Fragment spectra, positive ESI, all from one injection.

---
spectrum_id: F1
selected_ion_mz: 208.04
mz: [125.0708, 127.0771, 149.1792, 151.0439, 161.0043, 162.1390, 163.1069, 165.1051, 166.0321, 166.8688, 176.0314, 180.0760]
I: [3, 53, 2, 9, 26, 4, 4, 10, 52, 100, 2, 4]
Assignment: Reads as inorganic or metal-containing ion. This scan alone may not settle the call. It comes off at 18.5 min.

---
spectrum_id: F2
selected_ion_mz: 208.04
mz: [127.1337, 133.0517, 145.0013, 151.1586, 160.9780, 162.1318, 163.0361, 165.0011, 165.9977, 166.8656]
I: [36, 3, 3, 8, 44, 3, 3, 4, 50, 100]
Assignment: Reads as inorganic or metal-containing ion. This scan alone may not settle the call. It comes off at 18.3 min.

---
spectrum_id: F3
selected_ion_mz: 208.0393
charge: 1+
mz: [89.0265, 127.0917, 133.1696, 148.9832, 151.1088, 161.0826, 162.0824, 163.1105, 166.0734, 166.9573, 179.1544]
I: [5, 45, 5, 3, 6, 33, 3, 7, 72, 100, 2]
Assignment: Reads as inorganic or metal-containing ion. This scan alone may not settle the call. It comes off at 18.5 min.

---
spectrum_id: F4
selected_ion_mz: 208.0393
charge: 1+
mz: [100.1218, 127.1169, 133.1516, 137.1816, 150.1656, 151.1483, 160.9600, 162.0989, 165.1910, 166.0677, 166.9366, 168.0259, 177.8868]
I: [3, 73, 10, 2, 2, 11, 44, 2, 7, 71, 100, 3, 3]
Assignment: Reads as inorganic or metal-containing ion. This scan alone may not settle the call. It comes off at 18.4 min.

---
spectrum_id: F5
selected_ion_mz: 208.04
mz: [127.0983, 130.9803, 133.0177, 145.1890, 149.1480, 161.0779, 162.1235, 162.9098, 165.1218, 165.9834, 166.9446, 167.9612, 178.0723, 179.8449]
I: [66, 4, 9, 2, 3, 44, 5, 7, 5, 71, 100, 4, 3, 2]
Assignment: Reads as inorganic or metal-containing ion. This scan alone may not settle the call. It comes off at 18.3 min.

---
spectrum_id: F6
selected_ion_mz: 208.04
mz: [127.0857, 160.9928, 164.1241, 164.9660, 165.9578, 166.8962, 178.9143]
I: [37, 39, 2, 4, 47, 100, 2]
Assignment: Reads as inorganic or metal-containing ion. This scan alone may not settle the call. It comes off at 18.4 min.

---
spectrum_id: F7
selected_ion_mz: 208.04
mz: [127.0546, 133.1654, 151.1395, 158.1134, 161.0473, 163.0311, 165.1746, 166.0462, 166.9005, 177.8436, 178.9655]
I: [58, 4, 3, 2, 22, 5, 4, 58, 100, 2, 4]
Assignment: Reads as inorganic or metal-containing ion. This scan alone may not settle the call. It comes off at 18.4 min.

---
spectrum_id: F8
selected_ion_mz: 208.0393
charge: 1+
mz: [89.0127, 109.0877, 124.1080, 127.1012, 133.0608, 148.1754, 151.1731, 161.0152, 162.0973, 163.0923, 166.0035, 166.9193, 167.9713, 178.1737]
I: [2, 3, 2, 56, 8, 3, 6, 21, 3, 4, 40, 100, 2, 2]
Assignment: Reads as inorganic or metal-containing ion. This scan alone may not settle the call. It comes off at 18.5 min.

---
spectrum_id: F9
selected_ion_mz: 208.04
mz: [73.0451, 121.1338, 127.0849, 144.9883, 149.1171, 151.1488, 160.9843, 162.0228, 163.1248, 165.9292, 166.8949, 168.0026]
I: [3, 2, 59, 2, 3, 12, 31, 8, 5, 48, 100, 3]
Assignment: Reads as inorganic or metal-containing ion. It comes off at 18.2 min.

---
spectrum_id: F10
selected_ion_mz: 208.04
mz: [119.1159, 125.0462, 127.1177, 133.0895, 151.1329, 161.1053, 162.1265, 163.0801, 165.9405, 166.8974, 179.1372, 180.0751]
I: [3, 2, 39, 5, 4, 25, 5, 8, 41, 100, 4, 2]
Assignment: Reads as inorganic or metal-containing ion. This scan alone may not settle the call. It comes off at 18.3 min.

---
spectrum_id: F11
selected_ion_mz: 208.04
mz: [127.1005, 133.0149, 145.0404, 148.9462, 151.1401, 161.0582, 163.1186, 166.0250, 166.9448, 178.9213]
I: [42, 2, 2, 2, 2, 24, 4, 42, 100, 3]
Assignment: Reads as inorganic or metal-containing ion. This scan alone may not settle the call. It comes off at 18.3 min.

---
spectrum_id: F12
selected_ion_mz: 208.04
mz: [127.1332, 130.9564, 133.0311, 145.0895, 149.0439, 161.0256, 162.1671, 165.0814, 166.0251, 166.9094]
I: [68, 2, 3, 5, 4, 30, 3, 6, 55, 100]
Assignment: Reads as inorganic or metal-containing ion. This scan alone may not settle the call. It comes off at 18.4 min.

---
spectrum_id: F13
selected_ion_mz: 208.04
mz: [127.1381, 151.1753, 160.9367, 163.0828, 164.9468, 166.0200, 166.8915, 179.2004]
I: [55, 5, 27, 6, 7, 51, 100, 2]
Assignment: Reads as inorganic or metal-containing ion. This scan alone may not settle the call. It comes off at 18.4 min.

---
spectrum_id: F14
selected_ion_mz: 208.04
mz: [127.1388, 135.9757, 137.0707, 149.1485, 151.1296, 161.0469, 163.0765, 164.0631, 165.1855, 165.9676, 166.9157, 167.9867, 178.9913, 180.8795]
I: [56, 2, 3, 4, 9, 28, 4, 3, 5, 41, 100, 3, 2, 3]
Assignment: Reads as inorganic or metal-containing ion. This scan alone may not settle the call. It comes off at 18.3 min.

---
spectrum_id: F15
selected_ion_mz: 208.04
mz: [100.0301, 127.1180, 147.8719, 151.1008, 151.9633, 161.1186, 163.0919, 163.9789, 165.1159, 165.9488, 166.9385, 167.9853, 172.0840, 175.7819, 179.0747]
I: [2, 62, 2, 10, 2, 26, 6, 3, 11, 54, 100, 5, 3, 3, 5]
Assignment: Reads as inorganic or metal-containing ion. This scan alone may not settle the call. It comes off at 18.5 min.

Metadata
Organism or sample type: Thalassiosira pseudonana
MS platform: Thermo Scientific LTQ FT Ultra
Method: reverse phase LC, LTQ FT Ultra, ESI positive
Extract: 90:10 water:acetonitrile
Project: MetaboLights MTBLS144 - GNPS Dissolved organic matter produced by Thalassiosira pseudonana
